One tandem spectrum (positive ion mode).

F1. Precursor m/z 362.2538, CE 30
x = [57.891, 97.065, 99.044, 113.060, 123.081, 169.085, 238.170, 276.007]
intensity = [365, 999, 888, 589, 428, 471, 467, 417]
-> Best ion formula, uncertain: C18H36NO6+. Another ion of the same compound would help confirm this. Confidence 0.73. The spectrum may be mixed. Retention time: 189 s.
Peak assignments: 97.065 = C6H9O+; 99.044 = C5H7O2+; 113.060 = C6H9O2+; 123.081 = C8H11O+; 169.085 = C9H13O3+

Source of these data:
Organism or sample type: Caenorhabditis elegans
Acquired on: Thermo Orbitrap ID-X Tribrid
Study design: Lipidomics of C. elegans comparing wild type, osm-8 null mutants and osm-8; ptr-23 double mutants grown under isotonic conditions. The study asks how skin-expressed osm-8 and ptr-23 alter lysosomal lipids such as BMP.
Medium: NGM plates with OP50, 51 mM NaCl
Genotype: osm-8(dr170) mutant
Method: positive mode lipidomics, C18
Time: day 1 adult
Material: whole worms (day 1 adults)
Study: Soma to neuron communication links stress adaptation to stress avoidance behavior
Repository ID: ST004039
